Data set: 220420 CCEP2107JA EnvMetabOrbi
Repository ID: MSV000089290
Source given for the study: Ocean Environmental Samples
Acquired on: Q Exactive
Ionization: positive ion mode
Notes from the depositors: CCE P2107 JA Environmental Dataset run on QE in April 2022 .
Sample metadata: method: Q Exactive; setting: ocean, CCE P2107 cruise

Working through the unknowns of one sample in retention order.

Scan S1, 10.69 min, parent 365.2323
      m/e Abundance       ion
  207.102         7 C12H15O3+
  263.164        59 C16H23O3+
  291.159       100 C17H23O4+
  309.170        38 C17H25O5+
Which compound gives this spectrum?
Best ion formula, uncertain: C21H33O5+.

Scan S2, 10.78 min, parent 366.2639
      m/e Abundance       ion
  149.096        13 C10H13O+
  163.112        94 C11H15O+
  187.148        16 C14H19+
  191.106        18 C12H15O2+
  215.142        14
  229.159        48
  247.169       100 C16H23O2+
  257.153        16
  275.164        77
  293.175        41 C17H25O4+
Annotation?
Best ion formula, uncertain: C21H36NO4+.

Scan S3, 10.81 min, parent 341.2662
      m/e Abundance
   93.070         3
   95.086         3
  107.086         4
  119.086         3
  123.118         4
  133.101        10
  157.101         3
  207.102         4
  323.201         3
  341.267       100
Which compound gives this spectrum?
Fragments with one fitting formula: 133.101 C10H13+, 119.086 C9H11+, 107.086 C8H11+, 95.086 C7H11+, 93.070 C7H9+.

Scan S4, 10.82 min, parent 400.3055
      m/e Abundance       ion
   81.070         5   C6H9+
   95.086         7  C7H11+
  109.101         6  C8H13+
  121.101         5  C9H13+
  179.107        10 C11H15O2+
  281.212         8 C17H29O3+
  309.206         5
  311.295       100 C20H39O2+
  319.226         7 C20H31O3+
  325.239         5
Which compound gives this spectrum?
Best ion formula, uncertain: C22H42NO5+. This scan alone may not settle the call.

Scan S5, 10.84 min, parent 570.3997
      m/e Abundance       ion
   85.101        22  C6H13+
   87.044         7 C4H7O2+
   89.060       100
   91.889         8
  133.086        74
  177.113        26
  237.113        19 C13H17O4+
  371.226        16
  411.238         7 C22H35O7+
  411.874         7
Which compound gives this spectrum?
Best ion formula, uncertain: C31H56NO8+. This scan alone may not settle the call.

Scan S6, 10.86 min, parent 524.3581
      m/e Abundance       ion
  123.080         6 C8H11O+
  141.091        17 C8H13O2+
  181.049         8 C9H9O4+
  191.107         6 C12H15O2+
  197.154        25 C12H21O2+
  209.117        40 C12H17O3+
  237.112       100 C13H17O4+
  255.123         5 C13H19O5+
  293.175        40 C17H25O4+
  311.186        25 C17H27O5+
What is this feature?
Ion C29H50NO7+, likely [M+NH4]+ of C29H46O7; structure open.

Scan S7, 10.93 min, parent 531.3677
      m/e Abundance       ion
  105.001        12
  233.154        16 C15H21O2+
  277.180        25 C17H25O3+
  299.200        10 C20H27O2+
  341.211        25 C22H29O3+
  359.222        16 C22H31O4+
  369.208        10
  425.268        13
  443.280       100 C27H39O5+
  499.342       100 C31H47O5+
What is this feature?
Ion C32H51O6+, likely [M+H]+ of C32H50O6; structure open.

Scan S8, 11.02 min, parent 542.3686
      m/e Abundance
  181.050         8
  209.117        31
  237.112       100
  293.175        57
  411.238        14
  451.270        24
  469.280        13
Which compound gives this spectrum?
Candidate ion formulas, none certain: C29H52NO8+ 0.80. Assuming C29H52NO8+: fragments: 469.280 C25H41O8+, 411.238 C22H35O7+, 293.175 C17H25O4+, 237.112 C13H17O4+, 209.117 C12H17O3+, 181.050 C9H9O4+.

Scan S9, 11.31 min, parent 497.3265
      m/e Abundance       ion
  213.055         9 C13H9O3+
  255.064         8
  273.077        41 C15H13O5+
  314.241        11
  329.139       100 C19H21O5+
  367.188         8
  385.201        90 C23H29O5+
  423.255         9
  441.264        39 C27H37O5+
  497.327         7 C31H45O5+ (precursor)
Which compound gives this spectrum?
Ion C31H45O5+, likely [M+H]+ of C31H44O5; structure open.
